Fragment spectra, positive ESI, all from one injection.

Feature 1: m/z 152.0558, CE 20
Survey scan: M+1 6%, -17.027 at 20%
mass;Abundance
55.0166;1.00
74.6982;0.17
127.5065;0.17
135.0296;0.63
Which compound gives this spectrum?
Tentative composition C5H6N5O+. A better scan would help confirm this. Confidence 0.82. RT 259 s.

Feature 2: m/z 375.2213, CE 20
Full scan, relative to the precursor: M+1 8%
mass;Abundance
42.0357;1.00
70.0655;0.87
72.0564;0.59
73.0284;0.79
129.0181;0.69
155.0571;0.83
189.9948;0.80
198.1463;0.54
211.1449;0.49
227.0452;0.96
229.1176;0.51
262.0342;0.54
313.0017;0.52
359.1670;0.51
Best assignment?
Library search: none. Formula: undetermined. By mass alone: 129.0181 C5H5O4+, 73.0284 C3H5O2+. RT 258 s.

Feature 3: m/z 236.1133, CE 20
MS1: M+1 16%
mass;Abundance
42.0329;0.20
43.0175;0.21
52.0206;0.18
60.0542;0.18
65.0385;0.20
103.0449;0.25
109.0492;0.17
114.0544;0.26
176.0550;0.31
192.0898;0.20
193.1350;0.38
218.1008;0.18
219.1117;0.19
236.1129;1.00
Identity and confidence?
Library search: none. Formula: undetermined. By mass alone: 114.0544 C5H8NO2+, 109.0492 C3H9O4+, 43.0175 C2H3O+. RT 226 s.

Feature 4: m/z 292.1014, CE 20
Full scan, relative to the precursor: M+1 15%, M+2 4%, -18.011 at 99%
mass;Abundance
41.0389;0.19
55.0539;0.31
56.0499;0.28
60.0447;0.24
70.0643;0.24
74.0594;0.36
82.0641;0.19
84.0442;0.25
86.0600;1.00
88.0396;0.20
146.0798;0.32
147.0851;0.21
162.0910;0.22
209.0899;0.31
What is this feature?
Peaks explained: 146.0798 C6H12NO3+, 86.0600 C4H8NO+, 84.0442 C4H6NO+, 74.0594 C3H8NO+, 56.0499 C3H6N+, 55.0539 C4H7+. Tentative composition C11H18NO8+. Likely class: Carboxylic acids and derivatives. Confidence 0.85. RT 274 s.
Possible structures for C11H17NO8 [M+H]+ (probability): 5-N-Acetyl-2-deoxy-2,3-didehydro-neuraminic acid, CC(=O)NC1C(O)C=C(C(=O)O)OC1C(O)C(O)CO 0.50; not listed 0.50

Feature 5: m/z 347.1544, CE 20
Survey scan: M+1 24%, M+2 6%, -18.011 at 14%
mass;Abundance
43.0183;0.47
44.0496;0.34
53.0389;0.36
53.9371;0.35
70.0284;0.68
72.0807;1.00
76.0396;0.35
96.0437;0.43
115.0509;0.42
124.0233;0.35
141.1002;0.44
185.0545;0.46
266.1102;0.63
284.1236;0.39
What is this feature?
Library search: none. Ranked ion formulas (unconfirmed): C13H23N4O7+, score 0.30. By mass alone: 96.0437 C5H6NO+, 72.0807 C4H10N+, 70.0284 C3H4NO+, 53.0389 C4H5+, 43.0183 C2H3O+. RT 273 s.

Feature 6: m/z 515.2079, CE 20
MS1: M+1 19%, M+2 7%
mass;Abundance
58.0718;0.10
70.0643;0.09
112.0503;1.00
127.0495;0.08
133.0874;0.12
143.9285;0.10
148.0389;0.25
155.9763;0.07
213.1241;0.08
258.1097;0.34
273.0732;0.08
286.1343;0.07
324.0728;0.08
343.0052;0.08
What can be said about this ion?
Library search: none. Formula: undetermined. By mass alone: 127.0495 C5H7N2O2+, 112.0503 C4H6N3O+, 70.0643 C4H8N+. RT 229 s.

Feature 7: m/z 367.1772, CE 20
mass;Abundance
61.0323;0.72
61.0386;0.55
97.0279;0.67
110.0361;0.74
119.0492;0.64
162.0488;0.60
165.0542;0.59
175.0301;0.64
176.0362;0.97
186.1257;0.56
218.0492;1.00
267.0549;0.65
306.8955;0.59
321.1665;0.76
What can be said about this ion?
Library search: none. Formula: undetermined. By mass alone: 97.0279 C5H5O2+. The spectrum may be mixed. RT 255 s.

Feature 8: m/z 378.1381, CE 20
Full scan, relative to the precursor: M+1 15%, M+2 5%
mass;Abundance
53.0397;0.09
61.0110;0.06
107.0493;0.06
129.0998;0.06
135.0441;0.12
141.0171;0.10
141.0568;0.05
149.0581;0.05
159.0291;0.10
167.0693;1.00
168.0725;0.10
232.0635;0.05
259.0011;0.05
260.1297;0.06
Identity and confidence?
Main product ions: 167.0693 C9H11O3+, 159.0291 C6H7O5+, 141.0171 C6H5O4+, 135.0441 C8H7O2+, 107.0493 C7H7O+. Tentative composition C15H24NO10+. Confidence 0.81. RT 228 s.

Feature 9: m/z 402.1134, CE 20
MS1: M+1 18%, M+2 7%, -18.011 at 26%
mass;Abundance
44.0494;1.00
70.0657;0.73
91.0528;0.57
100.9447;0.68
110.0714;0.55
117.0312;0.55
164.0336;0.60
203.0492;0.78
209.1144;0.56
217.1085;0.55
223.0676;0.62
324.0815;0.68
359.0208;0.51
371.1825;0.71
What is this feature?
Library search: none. Formula: undetermined. By mass alone: 44.0494 C2H6N+. RT 253 s.

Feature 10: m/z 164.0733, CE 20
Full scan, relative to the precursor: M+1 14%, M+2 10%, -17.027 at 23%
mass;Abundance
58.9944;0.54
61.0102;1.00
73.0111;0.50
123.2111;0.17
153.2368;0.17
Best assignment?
Composition C6H14NO2S+; not identified further. Confidence 1.00. RT 229 s.

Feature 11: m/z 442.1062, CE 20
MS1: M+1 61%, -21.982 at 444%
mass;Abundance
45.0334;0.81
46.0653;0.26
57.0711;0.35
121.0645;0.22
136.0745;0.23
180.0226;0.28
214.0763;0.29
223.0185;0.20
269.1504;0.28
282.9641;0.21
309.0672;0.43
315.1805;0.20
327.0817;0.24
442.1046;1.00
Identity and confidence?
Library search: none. Formula: undetermined. By mass alone: 121.0645 C8H9O+, 46.0653 C2H8N+, 45.0334 C2H5O+. RT 245 s.

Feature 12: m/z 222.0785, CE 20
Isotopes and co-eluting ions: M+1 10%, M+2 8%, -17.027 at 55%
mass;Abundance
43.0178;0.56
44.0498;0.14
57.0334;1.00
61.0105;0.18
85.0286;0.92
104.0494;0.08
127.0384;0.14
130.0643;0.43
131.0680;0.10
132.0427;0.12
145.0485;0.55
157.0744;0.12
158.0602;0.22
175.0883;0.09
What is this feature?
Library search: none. Ranked ion formulas (unconfirmed): C8H16NO4S+, score 0.88. The first would be C8H15NO4S as [M+H]+. Under C8H16NO4S+: main product ions: 85.0286 C4H5O2+, 57.0334 C3H5O+, 43.0178 C2H3O+. RT 271 s.

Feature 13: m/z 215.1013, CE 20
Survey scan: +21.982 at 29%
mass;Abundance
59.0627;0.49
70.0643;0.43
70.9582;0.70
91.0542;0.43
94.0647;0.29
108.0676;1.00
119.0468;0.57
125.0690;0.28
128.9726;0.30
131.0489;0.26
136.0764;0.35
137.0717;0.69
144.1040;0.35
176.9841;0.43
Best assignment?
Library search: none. Formula: undetermined. By mass alone: 94.0647 C6H8N+, 70.0643 C4H8N+. RT 235 s.

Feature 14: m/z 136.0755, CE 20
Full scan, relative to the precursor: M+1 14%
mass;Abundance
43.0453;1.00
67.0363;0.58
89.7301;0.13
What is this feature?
Composition C8H10NO+; not identified further. A better scan would help confirm this. Some main peaks are unassigned, so the spectrum may be mixed. RT 235 s.

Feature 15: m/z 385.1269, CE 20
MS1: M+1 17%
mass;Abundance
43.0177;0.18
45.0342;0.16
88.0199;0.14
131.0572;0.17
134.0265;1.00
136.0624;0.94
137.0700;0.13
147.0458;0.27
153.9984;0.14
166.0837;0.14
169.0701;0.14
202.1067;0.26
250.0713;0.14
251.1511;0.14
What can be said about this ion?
Fragment formulas: 202.1067 C9H16NO4+, 134.0265 C4H8NO2S+. Likely S-adenosylhomocysteine, Nc1ncnc2c1ncn2C1OC(CSCCC(N)C(=O)O)C(O)C1O (C14H20N6O5S, [M+H]+). Confidence 0.76. RT 227 s.
Possible structures for C14H20N6O5S [M+H]+ (probability): S-adenosylhomocysteine, Nc1ncnc2c1ncn2C1OC(CSCCC(N)C(=O)O)C(O)C1O 0.76; Nc1ccnc2c1nnn2C1OC(CSCCC(N)C(=O)O)C(O)C1O 0.11; Nc1ncnc2c1N=NC2C1OC(CSCCC(N)C(=O)O)C(O)C1O 0.04; not listed 0.09

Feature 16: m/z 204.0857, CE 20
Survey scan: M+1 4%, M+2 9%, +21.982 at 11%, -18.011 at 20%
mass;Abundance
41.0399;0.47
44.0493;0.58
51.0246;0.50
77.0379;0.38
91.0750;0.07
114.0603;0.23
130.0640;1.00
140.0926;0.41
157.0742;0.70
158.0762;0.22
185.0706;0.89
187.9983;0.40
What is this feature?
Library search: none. Formula: undetermined. By mass alone: 140.0926 C5H10N5+, 91.0750 C4H11O2+, 44.0493 C2H6N+. RT 247 s.

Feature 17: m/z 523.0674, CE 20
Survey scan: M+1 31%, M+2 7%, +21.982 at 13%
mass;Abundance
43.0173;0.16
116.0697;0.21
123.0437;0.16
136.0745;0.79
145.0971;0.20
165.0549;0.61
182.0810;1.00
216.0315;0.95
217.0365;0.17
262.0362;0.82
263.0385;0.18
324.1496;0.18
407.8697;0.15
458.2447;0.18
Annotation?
Composition C18H23N2O12S2+; not identified further. A better scan would help confirm this. Confidence 0.96. RT 264 s.

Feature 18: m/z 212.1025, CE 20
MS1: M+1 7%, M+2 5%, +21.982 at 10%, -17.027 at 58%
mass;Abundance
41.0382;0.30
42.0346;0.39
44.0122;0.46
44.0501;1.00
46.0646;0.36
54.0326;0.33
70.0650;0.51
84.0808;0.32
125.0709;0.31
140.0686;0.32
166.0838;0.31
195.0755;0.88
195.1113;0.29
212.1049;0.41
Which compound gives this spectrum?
Composition C9H14N3O3+; not identified further. A better scan would help confirm this. Confidence 0.90. RT 267 s.

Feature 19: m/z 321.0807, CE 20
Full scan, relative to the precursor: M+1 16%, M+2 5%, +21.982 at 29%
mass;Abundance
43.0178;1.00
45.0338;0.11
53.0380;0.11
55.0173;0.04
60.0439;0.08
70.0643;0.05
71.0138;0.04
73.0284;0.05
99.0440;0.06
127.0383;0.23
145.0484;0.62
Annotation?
Fragments: 145.0484 C6H9O4+, 127.0383 C6H7O3+, 53.0380 C4H5+, 43.0178 C2H3O+. Tentative composition C12H17O10+. Confidence 0.79. RT 271 s.

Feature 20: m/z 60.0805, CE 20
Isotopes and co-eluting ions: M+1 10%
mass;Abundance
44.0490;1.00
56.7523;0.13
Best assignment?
Tentative composition C3H10N+. Possibly formed in the source. Confidence 0.90. RT 234 s.

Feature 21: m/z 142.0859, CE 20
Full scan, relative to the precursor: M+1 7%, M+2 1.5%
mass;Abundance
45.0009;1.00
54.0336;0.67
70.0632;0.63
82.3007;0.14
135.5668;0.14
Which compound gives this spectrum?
Tentative composition C7H12NO2+. Possibly formed in the source. Some main peaks are unassigned, so the spectrum may be mixed. RT 235 s.

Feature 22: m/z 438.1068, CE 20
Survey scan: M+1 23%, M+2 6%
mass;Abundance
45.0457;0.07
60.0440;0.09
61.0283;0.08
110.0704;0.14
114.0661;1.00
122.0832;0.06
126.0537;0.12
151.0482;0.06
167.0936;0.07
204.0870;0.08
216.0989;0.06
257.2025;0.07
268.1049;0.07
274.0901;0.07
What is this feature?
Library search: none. Formula: undetermined. By mass alone: 114.0661 C4H8N3O+, 110.0704 C5H8N3+, 61.0283 C2H5O2+, 60.0440 C2H6NO+. RT 276 s.

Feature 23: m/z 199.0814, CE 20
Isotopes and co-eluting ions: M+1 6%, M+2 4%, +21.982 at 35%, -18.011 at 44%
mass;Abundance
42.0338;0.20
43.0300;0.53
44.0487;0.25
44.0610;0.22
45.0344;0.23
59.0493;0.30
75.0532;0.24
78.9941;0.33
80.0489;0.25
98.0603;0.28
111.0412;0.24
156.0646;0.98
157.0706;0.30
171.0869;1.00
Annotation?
Composition C7H11N4O3+; not identified further. A better scan would help confirm this. RT 228 s.

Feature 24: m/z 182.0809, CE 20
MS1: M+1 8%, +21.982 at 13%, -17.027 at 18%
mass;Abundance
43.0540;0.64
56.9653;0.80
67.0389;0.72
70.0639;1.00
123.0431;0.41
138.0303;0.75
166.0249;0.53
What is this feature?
Tentative composition C9H12NO3+. A better scan would help confirm this. Confidence 0.86. RT 242 s.
Possible structures for C9H11NO3 [M+H]+ (probability): Tyrosine, NC(Cc1ccc(O)cc1)C(=O)O 0.28; not listed 0.72

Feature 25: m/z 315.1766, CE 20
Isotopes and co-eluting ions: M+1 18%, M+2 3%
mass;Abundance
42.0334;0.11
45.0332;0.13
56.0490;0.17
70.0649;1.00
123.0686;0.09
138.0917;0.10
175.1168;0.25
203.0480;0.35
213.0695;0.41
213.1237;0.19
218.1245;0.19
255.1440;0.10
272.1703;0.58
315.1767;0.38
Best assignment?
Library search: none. Formula: undetermined. Neutral losses: HNCO to 272.1703. By mass alone: 70.0649 C4H8N+, 56.0490 C3H6N+, 45.0332 C2H5O+, 42.0334 C2H4N+. RT 276 s.

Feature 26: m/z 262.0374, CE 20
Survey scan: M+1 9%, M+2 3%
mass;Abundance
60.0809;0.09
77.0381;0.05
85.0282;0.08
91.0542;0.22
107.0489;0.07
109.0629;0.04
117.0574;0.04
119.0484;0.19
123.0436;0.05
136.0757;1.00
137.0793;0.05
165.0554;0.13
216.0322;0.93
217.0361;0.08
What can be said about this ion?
Likely tyrosine O-sulfate, NC(Cc1ccc(OS(=O)(=O)O)cc1)C(=O)O (C9H11NO6S, [M+H]+). Likely class: Carboxylic acids and derivatives. Confidence 0.75. RT 265 s.
Possible structures for C9H11NO6S [M+H]+ (probability): tyrosine O-sulfate, NC(Cc1ccc(OS(=O)(=O)O)cc1)C(=O)O 0.75; not listed 0.25

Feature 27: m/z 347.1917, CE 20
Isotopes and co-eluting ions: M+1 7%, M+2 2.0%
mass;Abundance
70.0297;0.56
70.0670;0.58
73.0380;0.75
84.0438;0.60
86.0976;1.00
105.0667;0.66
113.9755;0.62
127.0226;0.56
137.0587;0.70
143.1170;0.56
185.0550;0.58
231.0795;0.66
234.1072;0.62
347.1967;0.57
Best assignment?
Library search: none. Formula: undetermined. By mass alone: 143.1170 C7H15N2O+, 84.0438 C4H6NO+. RT 248 s.

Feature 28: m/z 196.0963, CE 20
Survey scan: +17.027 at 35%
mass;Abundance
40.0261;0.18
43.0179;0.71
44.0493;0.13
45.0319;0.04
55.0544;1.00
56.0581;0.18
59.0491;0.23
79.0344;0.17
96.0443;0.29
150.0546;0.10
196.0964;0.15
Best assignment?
Fragment formulas: 96.0443 C5H6NO+, 59.0491 C3H7O+, 55.0544 C4H7+, 43.0179 C2H3O+. Tentative composition C10H14NO3+. Confidence 0.77. RT 249 s.

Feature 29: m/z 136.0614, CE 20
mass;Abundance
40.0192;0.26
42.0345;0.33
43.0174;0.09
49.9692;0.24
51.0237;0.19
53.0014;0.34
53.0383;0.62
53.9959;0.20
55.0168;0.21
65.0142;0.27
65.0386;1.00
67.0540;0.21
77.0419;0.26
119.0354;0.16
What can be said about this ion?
Assigned ions: 119.0354 C5H3N4+, 42.0345 C2H4N+. Tentative composition C5H6N5+. Possibly formed in the source. RT 272 s.

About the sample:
Species: Homo sapiens
Acquired on: Bruker TIMS tof MS
Run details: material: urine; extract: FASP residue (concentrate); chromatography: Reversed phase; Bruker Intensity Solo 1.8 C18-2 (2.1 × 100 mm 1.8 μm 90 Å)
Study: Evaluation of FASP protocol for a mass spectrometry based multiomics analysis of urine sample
